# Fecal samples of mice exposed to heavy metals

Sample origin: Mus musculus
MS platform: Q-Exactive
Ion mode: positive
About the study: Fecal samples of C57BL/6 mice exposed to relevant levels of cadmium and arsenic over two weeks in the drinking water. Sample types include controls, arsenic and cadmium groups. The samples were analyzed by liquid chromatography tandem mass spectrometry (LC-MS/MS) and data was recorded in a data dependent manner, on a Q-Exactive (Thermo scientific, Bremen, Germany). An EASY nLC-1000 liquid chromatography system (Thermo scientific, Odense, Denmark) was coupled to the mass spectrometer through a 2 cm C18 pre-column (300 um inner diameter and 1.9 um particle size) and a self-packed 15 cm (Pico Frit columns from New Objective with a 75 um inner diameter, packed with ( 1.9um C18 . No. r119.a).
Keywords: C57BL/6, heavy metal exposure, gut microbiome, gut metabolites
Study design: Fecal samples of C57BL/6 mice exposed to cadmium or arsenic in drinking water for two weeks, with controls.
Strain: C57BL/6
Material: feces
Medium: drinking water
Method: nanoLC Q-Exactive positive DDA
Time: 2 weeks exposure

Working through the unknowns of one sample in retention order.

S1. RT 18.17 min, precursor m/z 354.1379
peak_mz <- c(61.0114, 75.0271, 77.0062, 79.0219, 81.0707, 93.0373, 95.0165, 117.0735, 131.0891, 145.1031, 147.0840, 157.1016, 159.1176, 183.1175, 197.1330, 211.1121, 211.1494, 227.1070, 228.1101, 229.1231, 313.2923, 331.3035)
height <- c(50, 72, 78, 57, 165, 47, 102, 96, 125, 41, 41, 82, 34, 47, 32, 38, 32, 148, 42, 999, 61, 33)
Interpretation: Formula candidates: C17H24NO5S+, score 0.80. Top candidate: [M+H]+ of C17H23NO5S. If C17H24NO5S+: assigned ions: 229.1231 C15H17O2+, 227.1070 C15H15O2+, 183.1175 C14H15+, 157.1016 C12H13+, 147.0840 C7H15OS+, 131.0891 C7H15S+, 117.0735 C6H13S+, 95.0165 C2H7O2S+, 93.0373 C3H9OS+, 81.0707 C6H9+, 79.0219 C2H7OS+, 77.0062 C2H5OS+, 75.0271 C3H7S+, 61.0114 C2H5S+. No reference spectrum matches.

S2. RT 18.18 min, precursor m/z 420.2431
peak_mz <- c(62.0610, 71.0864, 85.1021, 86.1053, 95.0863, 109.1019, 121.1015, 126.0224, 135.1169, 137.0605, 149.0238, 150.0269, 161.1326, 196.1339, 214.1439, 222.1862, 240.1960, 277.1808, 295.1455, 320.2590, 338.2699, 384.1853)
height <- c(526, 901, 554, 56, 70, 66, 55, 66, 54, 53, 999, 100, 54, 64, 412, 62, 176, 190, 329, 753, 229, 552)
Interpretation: Fragments with one fitting formula: 161.1326 C12H17+, 135.1169 C10H15+, 121.1015 C9H13+, 109.1019 C8H13+, 95.0863 C7H11+, 85.1021 C6H13+, 71.0864 C5H11+, 62.0610 C2H8NO+. Formula candidates: C20H38NO6S+, score 0.27. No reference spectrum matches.

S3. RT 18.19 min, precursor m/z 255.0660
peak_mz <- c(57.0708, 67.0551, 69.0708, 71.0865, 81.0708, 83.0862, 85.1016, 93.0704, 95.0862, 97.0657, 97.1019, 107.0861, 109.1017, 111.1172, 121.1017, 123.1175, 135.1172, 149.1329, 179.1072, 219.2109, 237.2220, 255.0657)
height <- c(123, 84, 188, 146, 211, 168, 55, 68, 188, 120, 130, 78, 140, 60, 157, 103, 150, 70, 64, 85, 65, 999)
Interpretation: Fragments with one fitting formula: 97.0657 C6H9O+, 71.0865 C5H11+, 69.0708 C5H9+, 67.0551 C5H7+, 57.0708 C4H9+. No confident formula. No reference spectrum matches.

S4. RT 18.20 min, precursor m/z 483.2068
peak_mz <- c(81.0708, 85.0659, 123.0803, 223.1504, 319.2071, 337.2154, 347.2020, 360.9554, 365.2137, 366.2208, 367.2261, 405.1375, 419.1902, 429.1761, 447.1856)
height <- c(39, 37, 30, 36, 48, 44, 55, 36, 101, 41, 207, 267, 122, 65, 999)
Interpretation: Mass differences fit 2 H2O to 447.1856, CH2O2 + H2O to 419.1902. No confident formula. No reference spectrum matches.

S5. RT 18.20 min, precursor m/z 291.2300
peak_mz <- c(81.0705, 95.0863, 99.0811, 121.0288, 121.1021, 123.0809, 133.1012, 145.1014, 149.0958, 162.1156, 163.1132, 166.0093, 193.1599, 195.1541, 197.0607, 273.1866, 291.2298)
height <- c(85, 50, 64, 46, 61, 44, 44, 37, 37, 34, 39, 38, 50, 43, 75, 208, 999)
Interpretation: Ion formula C17H32NaO2+; adduct and structure open. Another ion of the same compound would help confirm this.

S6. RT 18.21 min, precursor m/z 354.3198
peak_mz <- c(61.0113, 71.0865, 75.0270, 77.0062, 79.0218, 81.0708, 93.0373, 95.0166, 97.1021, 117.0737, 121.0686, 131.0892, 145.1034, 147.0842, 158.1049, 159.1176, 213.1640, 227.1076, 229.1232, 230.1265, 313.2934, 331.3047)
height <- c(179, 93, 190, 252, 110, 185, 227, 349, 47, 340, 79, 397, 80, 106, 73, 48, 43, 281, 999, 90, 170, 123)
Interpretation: Fragments with one fitting formula: 81.0708 C6H9+, 71.0865 C5H11+. No confident formula. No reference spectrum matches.

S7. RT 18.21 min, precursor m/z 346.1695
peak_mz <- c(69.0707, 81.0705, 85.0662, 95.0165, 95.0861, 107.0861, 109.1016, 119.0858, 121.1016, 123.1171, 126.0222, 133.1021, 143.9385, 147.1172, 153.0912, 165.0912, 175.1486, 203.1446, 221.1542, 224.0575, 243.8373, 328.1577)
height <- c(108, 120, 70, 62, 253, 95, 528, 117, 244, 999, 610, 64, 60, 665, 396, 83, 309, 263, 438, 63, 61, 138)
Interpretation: C16H28NO5S+; most likely C16H27NO5S as [M+H]+. No structure assigned. Estimated probability 0.84.
Fragment ions: m/z 328.1577 C16H26NO4S+ (H2O lost); m/z 221.1542 C14H21O2+; m/z 203.1446 C14H19O+; m/z 175.1486 C13H19+; m/z 165.0912 C10H13O2+; m/z 153.0912 C9H13O2+; m/z 147.1172 C11H15+; m/z 133.1021 C10H13+; m/z 126.0222 C2H8NO3S+; m/z 123.1171 C9H15+; m/z 121.1016 C9H13+; m/z 119.0858 C9H11+; m/z 109.1016 C8H13+; m/z 107.0861 C8H11+; m/z 95.0861 C7H11+; m/z 95.0165 C2H7O2S+; m/z 85.0662 C5H9O+; m/z 81.0705 C6H9+; m/z 69.0707 C5H9+

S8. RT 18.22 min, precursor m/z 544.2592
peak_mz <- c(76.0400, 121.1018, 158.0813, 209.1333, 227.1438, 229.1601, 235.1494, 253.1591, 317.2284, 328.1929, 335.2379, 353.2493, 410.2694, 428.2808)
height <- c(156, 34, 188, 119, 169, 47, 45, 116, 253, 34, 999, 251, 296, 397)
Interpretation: C26H42NO9S+; most likely C26H41NO9S as [M+H]+. No structure assigned. Class: Steroids and steroid derivatives. Estimated probability 0.87.
Candidates for C26H41NO9S [M+H]+, with the chance of each: CC(CCC(=O)NCC(=O)O)C1CCC2C3C(=O)CC4CC(OS(=O)(=O)O)CCC4(C)C3CC(O)C12C (in silico) (0.09); CC(CCC(=O)NCC(=O)O)C1CCC2C3C(=O)CC4CC(O)CCC4(C)C3CC(OS(=O)(=O)O)C12C (in silico) (0.03); none of these (0.88)
Fragment ions: m/z 428.2808 C23H40O7+•; m/z 353.2493 C24H33O2+; m/z 335.2379 C24H31O+; m/z 317.2284 C24H29+; m/z 253.1591 C18H21O+; m/z 235.1494 C18H19+; m/z 229.1601 C16H21O+; m/z 227.1438 C16H19O+; m/z 209.1333 C16H17+; m/z 158.0813 C7H12NO3+; m/z 76.0400 C2H6NO2+

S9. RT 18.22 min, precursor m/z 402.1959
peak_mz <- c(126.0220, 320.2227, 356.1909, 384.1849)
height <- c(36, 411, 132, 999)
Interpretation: Mass differences fit CH2O2 to 356.1909. Formula candidates: C19H32NO6S+, score 0.77. Top candidate: [M+H]+ of C19H31NO6S. If C19H32NO6S+: main product ions: 384.1849 C19H30NO5S+, 356.1909 C18H30NO4S+, 320.2227 C19H30NO3+. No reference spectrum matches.

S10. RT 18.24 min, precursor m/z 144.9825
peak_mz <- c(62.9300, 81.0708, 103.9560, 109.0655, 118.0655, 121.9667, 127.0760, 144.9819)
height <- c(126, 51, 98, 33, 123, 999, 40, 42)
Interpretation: No confident formula. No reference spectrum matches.

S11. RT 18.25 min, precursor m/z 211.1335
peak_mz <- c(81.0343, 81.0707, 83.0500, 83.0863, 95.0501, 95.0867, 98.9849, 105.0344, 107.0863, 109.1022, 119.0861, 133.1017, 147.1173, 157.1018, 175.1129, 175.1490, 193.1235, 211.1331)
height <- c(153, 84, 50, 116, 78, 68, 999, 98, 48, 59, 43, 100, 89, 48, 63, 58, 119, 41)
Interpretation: C12H19O3+; most likely C12H18O3 as [M+H]+. No structure assigned. Much of the strong signal is not assigned to this ion.

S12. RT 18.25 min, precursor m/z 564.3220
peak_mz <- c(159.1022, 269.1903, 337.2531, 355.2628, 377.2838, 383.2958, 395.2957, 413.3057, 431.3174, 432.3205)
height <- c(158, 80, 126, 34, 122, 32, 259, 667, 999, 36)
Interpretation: Best ion formula, uncertain: C27H50NO9S+.

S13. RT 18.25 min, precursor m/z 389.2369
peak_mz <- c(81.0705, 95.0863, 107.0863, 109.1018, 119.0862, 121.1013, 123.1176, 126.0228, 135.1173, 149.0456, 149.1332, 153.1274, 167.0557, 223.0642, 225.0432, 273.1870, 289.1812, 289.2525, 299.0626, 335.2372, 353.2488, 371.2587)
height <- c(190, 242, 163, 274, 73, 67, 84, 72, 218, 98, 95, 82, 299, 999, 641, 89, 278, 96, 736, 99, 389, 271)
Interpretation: Reads as siloxane background ion. Estimated probability 0.95.

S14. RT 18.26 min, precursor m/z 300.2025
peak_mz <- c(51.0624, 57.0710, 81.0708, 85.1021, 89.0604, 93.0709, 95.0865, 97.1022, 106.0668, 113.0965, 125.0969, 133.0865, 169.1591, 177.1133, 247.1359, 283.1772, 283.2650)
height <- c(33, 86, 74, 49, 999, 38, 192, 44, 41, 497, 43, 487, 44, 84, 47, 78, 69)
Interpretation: [M+NH4]+ of C12H26O7, probably Hexaethylene glycol, OCCOCCOCCOCCOCCOCCO. Class: Organooxygen compounds. Estimated probability 0.87.
Candidates for C12H26O7 [M+NH4]+, with the chance of each: Hexaethylene glycol, OCCOCCOCCOCCOCCOCCO (0.87); none of these (0.13)
Fragment ions: m/z 283.1772 C12H27O7+ (NH3 lost); m/z 169.1591 C11H21O+; m/z 133.0865 C6H13O3+; m/z 125.0969 C8H13O+; m/z 113.0965 C7H13O+; m/z 97.1022 C7H13+; m/z 95.0865 C7H11+; m/z 89.0604 C4H9O2+; m/z 85.1021 C6H13+; m/z 81.0708 C6H9+; m/z 57.0710 C4H9+

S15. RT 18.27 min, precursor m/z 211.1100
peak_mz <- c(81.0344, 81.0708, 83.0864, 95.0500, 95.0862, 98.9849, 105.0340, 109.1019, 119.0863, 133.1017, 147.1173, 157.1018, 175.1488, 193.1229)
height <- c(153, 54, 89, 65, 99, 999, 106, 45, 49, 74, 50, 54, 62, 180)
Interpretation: Tentatively Di-n-butyl phosphate, CCCCOP(=O)(O)OCCCC or a related isomer (C8H19O4P, [M+H]+). Class: Organic phosphoric acids and derivatives. Estimated probability 0.51.
Candidates for C8H19O4P [M+H]+, with the chance of each: Di-n-butyl phosphate, CCCCOP(=O)(O)OCCCC (0.37); none of these (0.63)
Fragment ions: m/z 109.1019 C8H13+; m/z 98.9849 H4O4P+; m/z 95.0862 C7H11+; m/z 95.0500 C6H7O+; m/z 83.0864 C6H11+; m/z 81.0708 C6H9+; m/z 81.0344 C5H5O+

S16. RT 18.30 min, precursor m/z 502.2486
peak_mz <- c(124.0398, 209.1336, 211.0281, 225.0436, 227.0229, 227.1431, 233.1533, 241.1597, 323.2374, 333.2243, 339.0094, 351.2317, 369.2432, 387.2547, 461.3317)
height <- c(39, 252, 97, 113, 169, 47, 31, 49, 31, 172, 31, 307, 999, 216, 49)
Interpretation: Best ion formula, uncertain: C24H40NO8S+.

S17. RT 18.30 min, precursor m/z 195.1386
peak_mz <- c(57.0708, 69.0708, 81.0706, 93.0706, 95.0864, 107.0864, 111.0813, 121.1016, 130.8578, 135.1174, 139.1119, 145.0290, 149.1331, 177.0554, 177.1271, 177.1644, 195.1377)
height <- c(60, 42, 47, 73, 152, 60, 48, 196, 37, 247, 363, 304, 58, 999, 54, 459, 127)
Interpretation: C12H19O2+; most likely C12H18O2 as [M+H]+. No structure assigned. Much of the strong signal is not assigned to this ion.

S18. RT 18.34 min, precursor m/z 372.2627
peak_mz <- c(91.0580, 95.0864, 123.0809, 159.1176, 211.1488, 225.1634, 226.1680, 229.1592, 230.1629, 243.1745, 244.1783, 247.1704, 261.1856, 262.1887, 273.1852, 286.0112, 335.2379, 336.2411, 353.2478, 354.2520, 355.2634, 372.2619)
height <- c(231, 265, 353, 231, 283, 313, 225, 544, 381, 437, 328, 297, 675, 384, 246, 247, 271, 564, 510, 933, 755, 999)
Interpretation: Ion formula C24H35O3+; adduct and structure open. The selected precursor is its M+1 isotope peak. Estimated probability 0.91.

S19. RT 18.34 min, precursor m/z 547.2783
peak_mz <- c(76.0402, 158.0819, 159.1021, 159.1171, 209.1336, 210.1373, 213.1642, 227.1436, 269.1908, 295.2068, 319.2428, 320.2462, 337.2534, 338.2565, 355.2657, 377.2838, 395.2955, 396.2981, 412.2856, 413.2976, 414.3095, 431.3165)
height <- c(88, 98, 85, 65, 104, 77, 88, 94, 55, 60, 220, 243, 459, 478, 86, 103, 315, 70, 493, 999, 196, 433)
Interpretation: Fragments with one fitting formula: 159.1171 C12H15+, 158.0819 C7H12NO3+, 76.0402 C2H6NO2+. No confident formula. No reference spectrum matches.

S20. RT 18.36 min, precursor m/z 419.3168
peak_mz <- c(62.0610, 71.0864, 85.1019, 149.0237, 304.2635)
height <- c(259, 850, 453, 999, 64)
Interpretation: Likely Diisononyl phthalate, CC(C)CCCCCCOC(=O)c1ccccc1C(=O)OCCCCCCC(C)C or a close isomer (C26H42O4, [M+H]+). Class: Benzene and substituted derivatives. Estimated probability 0.81.
Candidates for C26H42O4 [M+H]+, with the chance of each: Diisononyl phthalate, CC(C)CCCCCCOC(=O)c1ccccc1C(=O)OCCCCCCC(C)C (0.41); Bis(3,5,5-trimethylhexyl) phthalate, CC(CCOC(=O)c1ccccc1C(=O)OCCC(C)CC(C)(C)C)CC(C)(C)C (0.09); bis(2,4-dimethylheptyl) benzene-1,2-dicarboxylate, CCCC(C)CC(C)COC(=O)c1ccccc1C(=O)OCC(C)CC(C)CCC (0.05); Dinonyl phthalate, CCCCCCCCCOC(=O)c1ccccc1C(=O)OCCCCCCCCC (0.04); none of these (0.41)
Fragment ions: m/z 149.0237 C8H5O3+; m/z 85.1019 C6H13+; m/z 71.0864 C5H11+

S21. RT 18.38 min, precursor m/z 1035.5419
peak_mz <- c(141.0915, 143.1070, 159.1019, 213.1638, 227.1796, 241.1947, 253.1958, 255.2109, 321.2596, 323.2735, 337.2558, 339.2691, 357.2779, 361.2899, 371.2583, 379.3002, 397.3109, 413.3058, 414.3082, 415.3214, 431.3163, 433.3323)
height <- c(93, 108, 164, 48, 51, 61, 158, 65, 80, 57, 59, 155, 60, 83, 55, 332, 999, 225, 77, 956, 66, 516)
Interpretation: Best ion formula, uncertain: C50H83O22+. This scan alone may not settle the call. Estimated probability 0.75.
Fragment ions: m/z 433.3323 C27H45O4+; m/z 431.3163 C27H43O4+; m/z 415.3214 C27H43O3+; m/z 413.3058 C27H41O3+; m/z 397.3109 C27H41O2+; m/z 379.3002 C27H39O+; m/z 371.2583 C24H35O3+; m/z 361.2899 C27H37+; m/z 339.2691 C24H35O+; m/z 337.2558 C24H33O+; m/z 323.2735 C24H35+; m/z 321.2596 C24H33+; m/z 255.2109 C19H27+; m/z 253.1958 C19H25+; m/z 227.1796 C17H23+; m/z 213.1638 C16H21+; m/z 159.1019 C8H15O3+; m/z 143.1070 C8H15O2+; m/z 141.0915 C8H13O2+

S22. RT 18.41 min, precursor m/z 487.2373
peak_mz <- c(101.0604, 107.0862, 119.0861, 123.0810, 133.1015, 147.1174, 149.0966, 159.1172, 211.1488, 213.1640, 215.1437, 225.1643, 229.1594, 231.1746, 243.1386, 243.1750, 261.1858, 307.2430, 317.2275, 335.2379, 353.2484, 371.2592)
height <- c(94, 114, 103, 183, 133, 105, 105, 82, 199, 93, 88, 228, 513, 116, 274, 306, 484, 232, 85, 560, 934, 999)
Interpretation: C24H39O8S+; most likely C24H38O8S as [M+H]+. No structure assigned. Class: Steroids and steroid derivatives. This scan alone may not settle the call. Estimated probability 0.83.
Fragment ions: m/z 307.2430 C23H31+; m/z 261.1858 C17H25O2+; m/z 243.1750 C17H23O+; m/z 243.1386 C16H19O2+; m/z 231.1746 C16H23O+; m/z 229.1594 C16H21O+; m/z 225.1643 C17H21+; m/z 215.1437 C15H19O+; m/z 213.1640 C16H21+; m/z 211.1488 C16H19+; m/z 159.1172 C12H15+; m/z 149.0966 C10H13O+; m/z 147.1174 C11H15+; m/z 133.1015 C10H13+; m/z 123.0810 C8H11O+; m/z 119.0861 C9H11+; m/z 107.0862 C8H11+; m/z 101.0604 C5H9O2+
